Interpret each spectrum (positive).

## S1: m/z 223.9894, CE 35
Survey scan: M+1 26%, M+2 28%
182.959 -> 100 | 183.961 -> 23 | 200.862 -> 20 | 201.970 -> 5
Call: Reads as inorganic or metal-containing ion. This scan alone may not settle the call. Retention 5.0 min.

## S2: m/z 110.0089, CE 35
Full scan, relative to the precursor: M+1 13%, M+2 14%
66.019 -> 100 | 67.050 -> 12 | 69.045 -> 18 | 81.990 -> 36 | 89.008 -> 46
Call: Reads as inorganic or metal-containing ion. This scan alone may not settle the call. Retention 5.0 min.

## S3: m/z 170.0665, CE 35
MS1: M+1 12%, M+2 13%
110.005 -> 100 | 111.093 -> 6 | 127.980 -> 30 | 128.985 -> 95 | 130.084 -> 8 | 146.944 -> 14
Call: Reads as magnesium adduct ion (MgC7H11N2Na+). This scan alone may not settle the call. Retention 5.0 min.

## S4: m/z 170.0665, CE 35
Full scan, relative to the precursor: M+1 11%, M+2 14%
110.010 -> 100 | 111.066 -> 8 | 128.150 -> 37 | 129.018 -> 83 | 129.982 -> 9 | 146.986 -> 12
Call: Reads as magnesium adduct ion (MgC7H11N2Na+). This scan alone may not settle the call. Retention 5.0 min.

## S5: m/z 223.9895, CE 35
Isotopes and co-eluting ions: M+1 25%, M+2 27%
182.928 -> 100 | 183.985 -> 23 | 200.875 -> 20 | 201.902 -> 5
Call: Reads as inorganic or metal-containing ion. Retention 5.0 min.

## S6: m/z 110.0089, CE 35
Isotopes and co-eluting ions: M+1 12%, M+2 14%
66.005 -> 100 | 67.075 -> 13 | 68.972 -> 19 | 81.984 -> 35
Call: Reads as inorganic or metal-containing ion. This scan alone may not settle the call. Retention 5.0 min.

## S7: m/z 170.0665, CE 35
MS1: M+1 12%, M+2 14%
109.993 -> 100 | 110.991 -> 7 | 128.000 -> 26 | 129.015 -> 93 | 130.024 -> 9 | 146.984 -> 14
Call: Reads as magnesium adduct ion (MgC7H11N2Na+). This scan alone may not settle the call. Retention 5.0 min.

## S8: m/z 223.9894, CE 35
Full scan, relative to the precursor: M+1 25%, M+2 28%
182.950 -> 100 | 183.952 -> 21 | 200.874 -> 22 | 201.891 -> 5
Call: Reads as inorganic or metal-containing ion. This scan alone may not settle the call. Retention 5.0 min.

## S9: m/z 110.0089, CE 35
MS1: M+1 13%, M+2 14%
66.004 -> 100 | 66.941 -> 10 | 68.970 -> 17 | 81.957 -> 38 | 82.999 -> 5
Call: Reads as inorganic or metal-containing ion. This scan alone may not settle the call. Retention 5.1 min.

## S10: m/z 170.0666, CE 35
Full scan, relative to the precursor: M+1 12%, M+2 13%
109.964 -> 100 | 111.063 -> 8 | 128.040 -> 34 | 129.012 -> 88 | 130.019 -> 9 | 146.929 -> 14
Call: Reads as magnesium adduct ion (MgC7H11N2Na+). This scan alone may not settle the call. Retention 5.1 min.

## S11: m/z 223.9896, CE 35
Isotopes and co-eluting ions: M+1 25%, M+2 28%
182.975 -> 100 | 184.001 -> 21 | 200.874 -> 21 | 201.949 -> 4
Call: Reads as inorganic or metal-containing ion. Retention 5.1 min.

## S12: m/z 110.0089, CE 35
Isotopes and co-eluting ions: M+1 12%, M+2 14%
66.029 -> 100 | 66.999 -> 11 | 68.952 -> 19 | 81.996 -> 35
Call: Reads as inorganic or metal-containing ion. This scan alone may not settle the call. Retention 5.1 min.

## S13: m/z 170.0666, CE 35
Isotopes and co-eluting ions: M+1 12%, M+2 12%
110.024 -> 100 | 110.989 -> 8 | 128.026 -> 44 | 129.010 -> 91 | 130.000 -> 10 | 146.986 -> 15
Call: Reads as magnesium adduct ion (MgC7H11N2Na+). This scan alone may not settle the call. Retention 5.1 min.

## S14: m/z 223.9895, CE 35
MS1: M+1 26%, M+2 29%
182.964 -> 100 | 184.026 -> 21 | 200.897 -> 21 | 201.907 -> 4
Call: Reads as inorganic or metal-containing ion. Retention 5.1 min.

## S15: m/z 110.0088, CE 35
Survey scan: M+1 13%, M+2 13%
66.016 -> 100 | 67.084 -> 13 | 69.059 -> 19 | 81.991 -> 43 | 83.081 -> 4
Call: Reads as inorganic or metal-containing ion. This scan alone may not settle the call. Retention 5.1 min.

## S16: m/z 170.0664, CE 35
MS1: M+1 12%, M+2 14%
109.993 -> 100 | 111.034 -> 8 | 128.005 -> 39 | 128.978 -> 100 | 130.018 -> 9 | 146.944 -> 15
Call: Reads as magnesium adduct ion (MgC7H11N2Na+). This scan alone may not settle the call. Retention 5.1 min.

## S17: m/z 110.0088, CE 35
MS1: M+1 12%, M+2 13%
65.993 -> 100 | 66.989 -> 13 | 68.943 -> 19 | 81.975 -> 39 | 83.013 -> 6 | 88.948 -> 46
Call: Reads as inorganic or metal-containing ion. This scan alone may not settle the call. Retention 5.1 min.

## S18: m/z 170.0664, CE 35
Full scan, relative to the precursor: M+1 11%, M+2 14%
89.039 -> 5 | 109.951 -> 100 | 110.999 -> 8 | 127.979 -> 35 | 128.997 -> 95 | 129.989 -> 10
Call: Reads as magnesium adduct ion (MgC7H11N2Na+). This scan alone may not settle the call. Retention 5.1 min.

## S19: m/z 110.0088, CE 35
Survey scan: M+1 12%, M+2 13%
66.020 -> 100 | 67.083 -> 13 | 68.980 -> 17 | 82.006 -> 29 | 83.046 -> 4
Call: Reads as inorganic or metal-containing ion. This scan alone may not settle the call. Retention 5.2 min.

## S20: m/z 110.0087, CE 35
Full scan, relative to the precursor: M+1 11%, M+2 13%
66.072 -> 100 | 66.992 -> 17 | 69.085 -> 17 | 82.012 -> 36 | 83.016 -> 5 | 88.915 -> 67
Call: Reads as inorganic or metal-containing ion. This scan alone may not settle the call. Retention 5.2 min.

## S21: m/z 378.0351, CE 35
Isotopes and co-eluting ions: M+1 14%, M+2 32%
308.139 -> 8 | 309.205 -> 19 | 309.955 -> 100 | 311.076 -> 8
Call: Reads as inorganic or metal-containing ion. This scan alone may not settle the call. Retention 5.2 min.

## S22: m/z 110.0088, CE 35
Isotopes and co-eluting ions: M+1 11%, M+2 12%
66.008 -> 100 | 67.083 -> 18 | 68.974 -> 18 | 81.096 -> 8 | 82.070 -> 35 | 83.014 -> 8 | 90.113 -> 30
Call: Reads as inorganic or metal-containing ion. This scan alone may not settle the call. Retention 5.2 min.

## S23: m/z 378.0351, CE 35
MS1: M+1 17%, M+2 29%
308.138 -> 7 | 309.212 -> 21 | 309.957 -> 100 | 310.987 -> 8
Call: Reads as inorganic or metal-containing ion. Retention 5.3 min.

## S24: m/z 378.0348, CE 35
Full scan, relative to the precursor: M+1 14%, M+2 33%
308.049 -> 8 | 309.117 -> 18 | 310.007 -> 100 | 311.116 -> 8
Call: Reads as inorganic or metal-containing ion. This scan alone may not settle the call. Retention 5.3 min.

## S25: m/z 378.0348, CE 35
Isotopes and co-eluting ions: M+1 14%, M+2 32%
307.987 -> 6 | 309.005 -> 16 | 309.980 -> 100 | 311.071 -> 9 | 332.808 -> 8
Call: Reads as inorganic or metal-containing ion. This scan alone may not settle the call. Retention 5.3 min.

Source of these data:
Listed for the study as a whole: Jatropha curcas, blank sample
Mass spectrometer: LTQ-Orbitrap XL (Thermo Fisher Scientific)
Sample: tissue: fruit; dev stage: stage 2; isolate: KDRI2022_SE15_JC0002; organism: Jatropha curcas
Project: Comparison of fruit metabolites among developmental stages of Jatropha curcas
